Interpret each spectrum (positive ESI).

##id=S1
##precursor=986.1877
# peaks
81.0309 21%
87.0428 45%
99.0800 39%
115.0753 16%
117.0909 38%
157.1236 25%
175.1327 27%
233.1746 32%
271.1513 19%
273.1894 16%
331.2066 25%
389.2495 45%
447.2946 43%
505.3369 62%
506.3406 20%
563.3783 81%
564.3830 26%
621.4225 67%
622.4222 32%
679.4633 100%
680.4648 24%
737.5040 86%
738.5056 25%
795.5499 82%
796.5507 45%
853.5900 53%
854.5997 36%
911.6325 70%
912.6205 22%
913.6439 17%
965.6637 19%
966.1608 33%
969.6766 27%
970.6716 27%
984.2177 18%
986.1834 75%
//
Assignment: By mass alone: 115.0753 C6H11O2+, 99.0800 C6H11O+. Eluted at 10.1 min.

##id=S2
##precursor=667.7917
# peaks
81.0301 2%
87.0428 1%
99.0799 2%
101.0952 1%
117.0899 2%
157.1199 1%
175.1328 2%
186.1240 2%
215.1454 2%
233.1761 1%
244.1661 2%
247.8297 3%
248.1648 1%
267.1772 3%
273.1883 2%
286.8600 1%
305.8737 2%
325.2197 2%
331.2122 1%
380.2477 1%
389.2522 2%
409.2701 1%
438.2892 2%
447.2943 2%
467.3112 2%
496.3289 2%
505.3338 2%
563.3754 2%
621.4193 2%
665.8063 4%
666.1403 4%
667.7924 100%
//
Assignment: Likely inorganic or metal-containing ion. This scan alone may not settle the call. Eluted at 10.1 min.

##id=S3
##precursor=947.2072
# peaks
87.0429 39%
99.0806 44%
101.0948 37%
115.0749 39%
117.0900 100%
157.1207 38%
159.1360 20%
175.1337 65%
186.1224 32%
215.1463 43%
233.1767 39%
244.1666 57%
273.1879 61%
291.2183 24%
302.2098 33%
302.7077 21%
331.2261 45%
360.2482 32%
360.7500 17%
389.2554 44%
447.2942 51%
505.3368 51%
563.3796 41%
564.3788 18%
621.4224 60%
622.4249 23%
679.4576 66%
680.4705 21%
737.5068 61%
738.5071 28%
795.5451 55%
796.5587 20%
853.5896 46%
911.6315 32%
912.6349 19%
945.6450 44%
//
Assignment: By mass alone: 117.0900 C6H13O2+, 115.0749 C6H11O2+, 87.0429 C4H7O2+. Eluted at 9.8 min.

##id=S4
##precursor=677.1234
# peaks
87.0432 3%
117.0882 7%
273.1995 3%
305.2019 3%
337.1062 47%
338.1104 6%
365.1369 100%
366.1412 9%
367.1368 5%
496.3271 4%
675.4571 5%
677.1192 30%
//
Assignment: Unassigned. Eluted at 10.2 min.

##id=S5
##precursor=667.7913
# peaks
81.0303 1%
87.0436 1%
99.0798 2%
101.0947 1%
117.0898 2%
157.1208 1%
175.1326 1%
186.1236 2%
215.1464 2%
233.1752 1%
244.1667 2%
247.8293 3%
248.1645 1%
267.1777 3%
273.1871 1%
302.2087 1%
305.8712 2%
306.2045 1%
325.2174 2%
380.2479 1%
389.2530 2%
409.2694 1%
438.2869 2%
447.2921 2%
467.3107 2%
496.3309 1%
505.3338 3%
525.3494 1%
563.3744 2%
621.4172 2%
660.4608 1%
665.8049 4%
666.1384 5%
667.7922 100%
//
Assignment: Likely inorganic or metal-containing ion. This scan alone may not settle the call. Eluted at 10.0 min.

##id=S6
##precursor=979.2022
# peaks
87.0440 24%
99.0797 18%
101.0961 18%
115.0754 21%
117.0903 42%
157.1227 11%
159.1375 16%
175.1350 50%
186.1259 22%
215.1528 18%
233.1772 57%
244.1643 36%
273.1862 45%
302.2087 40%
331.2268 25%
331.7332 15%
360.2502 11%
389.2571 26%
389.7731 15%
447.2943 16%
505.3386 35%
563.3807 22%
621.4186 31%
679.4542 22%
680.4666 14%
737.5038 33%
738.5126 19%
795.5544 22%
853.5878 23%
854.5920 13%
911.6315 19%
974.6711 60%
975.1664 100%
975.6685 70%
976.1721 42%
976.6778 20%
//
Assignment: By mass alone: 159.1375 C9H19O2+, 117.0903 C6H13O2+, 101.0961 C6H13O+, 99.0797 C6H11O+, 87.0440 C4H7O2+. Eluted at 10.0 min.

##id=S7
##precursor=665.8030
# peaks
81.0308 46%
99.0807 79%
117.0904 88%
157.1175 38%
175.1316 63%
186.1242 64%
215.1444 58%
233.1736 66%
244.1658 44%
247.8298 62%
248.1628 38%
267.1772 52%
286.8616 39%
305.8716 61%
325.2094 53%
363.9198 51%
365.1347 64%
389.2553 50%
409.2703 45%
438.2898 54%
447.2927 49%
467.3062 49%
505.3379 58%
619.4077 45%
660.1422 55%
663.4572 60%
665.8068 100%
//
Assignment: Likely inorganic or metal-containing ion. This scan alone may not settle the call. Eluted at 9.9 min.

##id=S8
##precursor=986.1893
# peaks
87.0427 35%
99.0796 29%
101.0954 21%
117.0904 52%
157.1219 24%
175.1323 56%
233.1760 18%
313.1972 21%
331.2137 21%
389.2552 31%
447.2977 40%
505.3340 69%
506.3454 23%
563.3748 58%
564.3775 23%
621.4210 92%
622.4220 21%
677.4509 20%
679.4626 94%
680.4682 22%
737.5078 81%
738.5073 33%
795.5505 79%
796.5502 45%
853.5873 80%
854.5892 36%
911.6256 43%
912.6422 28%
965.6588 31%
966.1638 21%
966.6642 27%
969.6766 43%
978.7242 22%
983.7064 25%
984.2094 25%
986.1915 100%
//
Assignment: By mass alone: 157.1219 C9H17O2+, 117.0904 C6H13O2+, 101.0954 C6H13O+, 99.0796 C6H11O+. Eluted at 10.1 min.

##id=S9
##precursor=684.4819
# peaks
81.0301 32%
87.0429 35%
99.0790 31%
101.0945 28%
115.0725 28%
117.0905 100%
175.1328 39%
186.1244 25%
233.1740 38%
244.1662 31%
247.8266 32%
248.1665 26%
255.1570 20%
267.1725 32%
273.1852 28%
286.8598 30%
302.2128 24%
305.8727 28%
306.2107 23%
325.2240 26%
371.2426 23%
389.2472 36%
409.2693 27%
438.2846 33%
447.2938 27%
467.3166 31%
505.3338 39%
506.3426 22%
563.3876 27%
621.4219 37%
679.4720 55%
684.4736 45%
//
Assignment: By mass alone: 117.0905 C6H13O2+, 87.0429 C4H7O2+. Eluted at 10.2 min.

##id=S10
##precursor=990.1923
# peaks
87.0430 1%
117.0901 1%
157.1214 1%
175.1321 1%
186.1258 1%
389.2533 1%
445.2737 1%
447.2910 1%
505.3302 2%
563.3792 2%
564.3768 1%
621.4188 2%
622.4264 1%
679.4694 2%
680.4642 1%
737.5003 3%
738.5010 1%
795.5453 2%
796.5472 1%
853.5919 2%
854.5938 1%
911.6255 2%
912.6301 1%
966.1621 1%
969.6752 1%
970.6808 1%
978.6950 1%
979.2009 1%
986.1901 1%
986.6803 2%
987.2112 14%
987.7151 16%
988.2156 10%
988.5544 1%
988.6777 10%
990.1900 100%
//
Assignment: By mass alone: 117.0901 C6H13O2+, 87.0430 C4H7O2+. Eluted at 10.0 min.

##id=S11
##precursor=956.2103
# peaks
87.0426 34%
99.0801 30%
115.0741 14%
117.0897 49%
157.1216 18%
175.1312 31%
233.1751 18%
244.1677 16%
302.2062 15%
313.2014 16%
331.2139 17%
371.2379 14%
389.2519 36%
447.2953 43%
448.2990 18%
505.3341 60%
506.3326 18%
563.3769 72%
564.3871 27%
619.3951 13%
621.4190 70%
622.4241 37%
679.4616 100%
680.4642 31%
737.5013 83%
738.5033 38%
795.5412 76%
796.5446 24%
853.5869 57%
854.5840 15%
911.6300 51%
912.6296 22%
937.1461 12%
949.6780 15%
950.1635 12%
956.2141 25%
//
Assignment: By mass alone: 157.1216 C9H17O2+, 99.0801 C6H11O+. Eluted at 9.8 min.

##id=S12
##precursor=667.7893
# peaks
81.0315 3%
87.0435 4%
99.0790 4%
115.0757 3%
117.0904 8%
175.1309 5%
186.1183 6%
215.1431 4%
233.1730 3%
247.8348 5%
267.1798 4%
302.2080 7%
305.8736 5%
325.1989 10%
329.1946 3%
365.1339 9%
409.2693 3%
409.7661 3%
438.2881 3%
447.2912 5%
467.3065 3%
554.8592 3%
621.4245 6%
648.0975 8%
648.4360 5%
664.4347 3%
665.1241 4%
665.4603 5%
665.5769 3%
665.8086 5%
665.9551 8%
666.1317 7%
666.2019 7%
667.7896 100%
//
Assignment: Likely inorganic or metal-containing ion. This scan alone may not settle the call. Eluted at 9.9 min.

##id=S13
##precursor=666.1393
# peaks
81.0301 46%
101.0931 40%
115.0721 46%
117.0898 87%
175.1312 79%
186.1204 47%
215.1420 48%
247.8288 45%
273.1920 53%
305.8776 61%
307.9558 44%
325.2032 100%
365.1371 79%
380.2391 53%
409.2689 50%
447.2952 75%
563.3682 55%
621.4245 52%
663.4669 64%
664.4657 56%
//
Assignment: Likely inorganic or metal-containing ion. This scan alone may not settle the call. Eluted at 9.9 min.

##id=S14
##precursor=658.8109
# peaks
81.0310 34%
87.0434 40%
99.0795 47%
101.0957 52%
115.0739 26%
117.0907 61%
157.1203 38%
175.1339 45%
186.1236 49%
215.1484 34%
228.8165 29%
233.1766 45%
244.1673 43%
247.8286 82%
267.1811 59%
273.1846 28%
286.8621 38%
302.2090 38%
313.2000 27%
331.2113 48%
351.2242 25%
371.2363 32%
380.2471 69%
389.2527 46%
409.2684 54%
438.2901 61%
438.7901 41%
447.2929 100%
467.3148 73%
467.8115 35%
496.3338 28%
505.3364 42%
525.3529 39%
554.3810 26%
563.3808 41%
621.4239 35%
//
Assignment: By mass alone: 117.0907 C6H13O2+, 101.0957 C6H13O+, 99.0795 C6H11O+, 87.0434 C4H7O2+. Eluted at 10.0 min.

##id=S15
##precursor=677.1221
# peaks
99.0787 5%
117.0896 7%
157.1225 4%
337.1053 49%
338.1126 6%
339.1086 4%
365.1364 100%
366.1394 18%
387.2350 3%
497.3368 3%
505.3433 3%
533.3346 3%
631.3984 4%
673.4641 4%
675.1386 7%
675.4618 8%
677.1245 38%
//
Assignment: Not annotated. Eluted at 10.2 min.

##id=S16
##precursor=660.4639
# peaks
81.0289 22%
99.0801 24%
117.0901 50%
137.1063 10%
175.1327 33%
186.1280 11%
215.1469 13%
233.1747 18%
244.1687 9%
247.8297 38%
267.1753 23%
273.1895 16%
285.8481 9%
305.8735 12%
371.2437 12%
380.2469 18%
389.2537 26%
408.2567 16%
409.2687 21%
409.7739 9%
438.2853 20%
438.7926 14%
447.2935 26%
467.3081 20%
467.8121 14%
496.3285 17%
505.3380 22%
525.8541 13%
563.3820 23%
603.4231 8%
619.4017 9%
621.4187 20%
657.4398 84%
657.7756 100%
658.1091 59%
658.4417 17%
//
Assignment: By mass alone: 137.1063 C8H13N2+, 117.0901 C6H13O2+, 99.0801 C6H11O+. Eluted at 10.0 min.

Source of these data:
Species: Homo sapiens
MS platform: maXis
Material: feces
Dataset: Danone fermentation study
Tags: fecal, fermentation, fermented foods
